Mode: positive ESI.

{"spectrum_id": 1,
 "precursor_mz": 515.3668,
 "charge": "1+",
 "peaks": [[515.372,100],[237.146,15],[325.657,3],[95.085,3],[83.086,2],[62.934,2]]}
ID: Small ions: 95.085 C7H11+, 83.086 C6H11+. No formula scored well. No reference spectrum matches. RT 9.6 min.

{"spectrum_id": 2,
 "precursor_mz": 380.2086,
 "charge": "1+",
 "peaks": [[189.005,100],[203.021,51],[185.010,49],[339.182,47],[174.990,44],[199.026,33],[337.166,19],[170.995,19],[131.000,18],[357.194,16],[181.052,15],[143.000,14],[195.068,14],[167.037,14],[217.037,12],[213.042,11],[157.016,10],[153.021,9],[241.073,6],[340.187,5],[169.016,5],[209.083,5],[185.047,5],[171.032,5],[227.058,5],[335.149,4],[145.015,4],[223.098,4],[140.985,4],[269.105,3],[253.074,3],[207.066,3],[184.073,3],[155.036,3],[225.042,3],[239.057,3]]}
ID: Likely metal adduct ion. (p = 0.87). RT 9.7 min.

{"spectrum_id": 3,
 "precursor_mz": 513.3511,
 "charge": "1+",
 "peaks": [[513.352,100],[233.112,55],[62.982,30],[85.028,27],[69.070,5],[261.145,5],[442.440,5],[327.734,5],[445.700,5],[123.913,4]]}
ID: Small ions: 85.028 C4H5O2+, 69.070 C5H9+. No formula scored well. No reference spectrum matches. RT 9.7 min.

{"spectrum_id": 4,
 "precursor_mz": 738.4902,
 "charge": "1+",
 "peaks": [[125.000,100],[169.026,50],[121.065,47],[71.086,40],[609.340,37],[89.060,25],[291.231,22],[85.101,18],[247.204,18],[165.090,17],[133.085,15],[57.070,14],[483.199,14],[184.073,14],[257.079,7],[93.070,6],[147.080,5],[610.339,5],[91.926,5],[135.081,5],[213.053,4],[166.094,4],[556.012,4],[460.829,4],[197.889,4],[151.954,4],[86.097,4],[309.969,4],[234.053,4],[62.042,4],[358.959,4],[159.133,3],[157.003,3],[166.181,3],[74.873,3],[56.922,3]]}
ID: C37H73NO11P+; most likely C37H69O11P as [M+NH4]+. No structure assigned. (p = 0.78). RT 9.7 min.

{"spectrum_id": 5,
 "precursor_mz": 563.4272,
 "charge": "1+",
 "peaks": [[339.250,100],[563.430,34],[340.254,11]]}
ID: Best ion formula, uncertain: C32H60NaO6+. (p = 0.59). RT 9.7 min.

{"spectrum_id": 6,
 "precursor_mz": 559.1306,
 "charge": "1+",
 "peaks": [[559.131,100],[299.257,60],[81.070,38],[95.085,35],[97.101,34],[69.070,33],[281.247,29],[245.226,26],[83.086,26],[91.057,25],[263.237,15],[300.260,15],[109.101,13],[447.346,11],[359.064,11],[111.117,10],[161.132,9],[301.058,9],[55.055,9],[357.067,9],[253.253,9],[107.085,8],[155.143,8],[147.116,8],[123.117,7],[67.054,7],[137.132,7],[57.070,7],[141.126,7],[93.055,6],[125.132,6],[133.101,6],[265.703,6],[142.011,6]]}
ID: Small ions: 161.132 C12H17+, 111.117 C8H15+, 109.101 C8H13+, 97.101 C7H13+, 95.085 C7H11+, 83.086 C6H11+, 81.070 C6H9+, 69.070 C5H9+. No formula scored well. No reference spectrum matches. RT 9.7 min.

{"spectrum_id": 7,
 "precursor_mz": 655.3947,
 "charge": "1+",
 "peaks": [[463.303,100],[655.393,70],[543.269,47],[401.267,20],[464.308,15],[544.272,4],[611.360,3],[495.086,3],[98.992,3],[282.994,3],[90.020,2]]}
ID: C33H61NaO9P+; most likely C33H61O9P as [M+Na]+. No structure assigned. Another ion of the same compound would help confirm this. (p = 0.80). RT 9.7 min.

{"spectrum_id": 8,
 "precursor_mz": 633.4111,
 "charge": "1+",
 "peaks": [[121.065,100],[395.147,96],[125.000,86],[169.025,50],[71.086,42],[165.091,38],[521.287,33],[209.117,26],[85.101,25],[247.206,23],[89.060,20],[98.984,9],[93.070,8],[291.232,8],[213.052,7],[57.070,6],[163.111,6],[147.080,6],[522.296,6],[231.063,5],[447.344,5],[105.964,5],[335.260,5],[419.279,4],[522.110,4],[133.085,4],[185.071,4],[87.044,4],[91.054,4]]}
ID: Fragments: 395.147 C16H28O9P+, 125.000 C2H6O4P+, 121.065 C8H9O+. C33H62O9P+; most likely C33H61O9P as [M+H]+. No structure assigned. (p = 0.86). RT 9.7 min.

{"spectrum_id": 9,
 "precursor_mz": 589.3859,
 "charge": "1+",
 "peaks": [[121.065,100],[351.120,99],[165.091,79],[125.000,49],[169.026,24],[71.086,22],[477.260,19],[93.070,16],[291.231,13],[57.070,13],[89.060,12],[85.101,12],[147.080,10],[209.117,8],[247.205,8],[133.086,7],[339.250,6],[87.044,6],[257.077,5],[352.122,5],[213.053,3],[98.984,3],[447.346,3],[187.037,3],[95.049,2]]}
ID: Fragment formulas: 351.120 C14H24O8P+, 169.026 C4H10O5P+, 165.091 C10H13O2+, 125.000 C2H6O4P+, 121.065 C8H9O+, 71.086 C5H11+. C31H58O8P+; most likely C31H57O8P as [M+H]+. No structure assigned. (p = 0.82). RT 9.8 min.

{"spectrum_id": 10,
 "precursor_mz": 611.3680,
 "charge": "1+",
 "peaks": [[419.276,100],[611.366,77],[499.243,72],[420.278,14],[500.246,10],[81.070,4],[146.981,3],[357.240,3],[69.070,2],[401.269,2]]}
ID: C31H57NaO8P+; most likely C31H57O8P as [M+Na]+. No structure assigned. Another ion of the same compound would help confirm this. (p = 0.76). RT 9.8 min.

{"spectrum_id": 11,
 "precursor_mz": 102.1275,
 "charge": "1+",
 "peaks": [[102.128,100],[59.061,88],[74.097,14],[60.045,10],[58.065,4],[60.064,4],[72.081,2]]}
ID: Precursor loses C2H4 to 74.097. Peaks explained: 74.097 C4H12N+, 58.065 C3H8N+. Ion formula C6H16N+; adduct and structure open. RT 9.8 min.

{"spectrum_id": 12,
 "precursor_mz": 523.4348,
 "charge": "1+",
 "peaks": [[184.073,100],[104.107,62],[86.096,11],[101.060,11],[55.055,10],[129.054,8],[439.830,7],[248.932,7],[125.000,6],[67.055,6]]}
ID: Small ions: 104.107 C5H14NO+, 101.060 C5H9O2+, 86.096 C5H12N+, 55.055 C4H7+. Possible markers: 104.107 (choline). No formula scored well. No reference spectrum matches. RT 9.8 min.

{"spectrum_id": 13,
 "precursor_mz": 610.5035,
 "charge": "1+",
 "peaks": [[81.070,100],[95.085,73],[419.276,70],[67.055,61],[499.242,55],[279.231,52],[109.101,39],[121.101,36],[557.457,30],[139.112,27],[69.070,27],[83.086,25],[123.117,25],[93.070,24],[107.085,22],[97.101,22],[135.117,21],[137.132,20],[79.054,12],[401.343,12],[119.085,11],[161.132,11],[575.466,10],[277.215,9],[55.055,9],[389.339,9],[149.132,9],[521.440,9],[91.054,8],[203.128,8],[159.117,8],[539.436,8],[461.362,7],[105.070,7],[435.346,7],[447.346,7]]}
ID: Precursor loses H2O + NH3 to 575.466. Fragment formulas: 95.085 C7H11+, 81.070 C6H9+, 67.055 C5H7+. A weak lead: FA 36:4;O4, C36H64O6, [M+NH4]+. (p = 0.50). RT 9.8 min.

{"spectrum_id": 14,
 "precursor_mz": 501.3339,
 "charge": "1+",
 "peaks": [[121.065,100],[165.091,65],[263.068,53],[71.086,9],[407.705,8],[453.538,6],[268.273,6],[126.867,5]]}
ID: Small ions: 121.065 C8H9O+, 71.086 C5H11+. Tentative formulas, best first: C27H50O6P+ 0.28. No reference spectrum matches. RT 9.9 min.

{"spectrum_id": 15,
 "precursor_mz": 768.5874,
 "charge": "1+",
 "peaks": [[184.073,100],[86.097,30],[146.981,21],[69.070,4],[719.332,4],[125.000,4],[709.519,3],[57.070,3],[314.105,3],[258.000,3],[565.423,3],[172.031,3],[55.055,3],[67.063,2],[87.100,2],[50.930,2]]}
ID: Fragment formulas: 184.073 C5H15NO4P+, 86.097 C5H12N+, 69.070 C5H9+. Likely the lipid PC O-36:4 (C44H82NO7P, [M+H]+). (p = 0.75). RT 9.9 min.

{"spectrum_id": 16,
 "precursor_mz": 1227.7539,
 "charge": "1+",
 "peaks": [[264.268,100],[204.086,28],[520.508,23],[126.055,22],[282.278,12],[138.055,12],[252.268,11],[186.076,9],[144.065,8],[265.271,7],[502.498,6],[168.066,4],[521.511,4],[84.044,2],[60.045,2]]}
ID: Assigned ions: 264.268 C18H34N+, 204.086 C8H14NO5+. Tentatively CCCCCCCCCCCCCC=CC(O)C(COC1OC(CO)C(OC2OC(COC3OC(CO)C(O)C(O)C3NC(C)=O)C(O)C(OC3OC(CO)C(O)C(O)C3O)C2O)C(O)C1O)NC(=O)CCCCCCCCCCCCCCC or a related isomer (C60H110N2O23, [M+H]+). (p = 0.53). RT 9.9 min.
Chance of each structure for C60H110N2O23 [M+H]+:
Gb4Cer d18:1/16:0, CCCCCCCCCCCCCC=CC(O)C(COC1OC(CO)C(OC2OC(CO)C(OC3OC(CO)C(O)C(OC4OC(CO)C(O)C(O)C4NC(C)=O)C3O)C(O)C2O)C(O)C1O)NC(=O)CCCCCCCCCCCCCCC: 22%
iGb4Cer d18:1/16:0, CCCCCCCCCCCCCC=CC(O)C(COC1OC(CO)C(OC2OC(CO)C(O)C(OC3OC(CO)C(O)C(OC4OC(CO)C(O)C(O)C4NC(C)=O)C3O)C2O)C(O)C1O)NC(=O)CCCCCCCCCCCCCCC: 4%
CCCCCCCCCCCCCC=CC(O)C(COC1OC(CO)C(OC2OC(CO)C(OC3OC(CO)C(O)C(O)C3NC(C)=O)C(OC3OC(CO)C(O)C(O)C3O)C2O)C(O)C1O)NC(=O)CCCCCCCCCCCCCCC: 4%
CCCCCCCCCCCCCC=CC(O)C(COC1OC(CO)C(OC2OC(COC3OC(CO)C(O)C(O)C3NC(C)=O)C(O)C(OC3OC(CO)C(O)C(O)C3O)C2O)C(O)C1O)NC(=O)CCCCCCCCCCCCCCC: 4%
none of these: 66%

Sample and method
Organism: Homo sapiens
Acquired on: Q Exactive
Run details: material: serum (NIST SRM 1950); method: Luna 1.6 um C18 Polar; extract: 80% ethanol; dose: dilution factor 1
Data set: NIST Standard Reference Material Human Serum - Column Comparability
Keywords: GNPS, NIST, Serum, Chromatography
MassIVE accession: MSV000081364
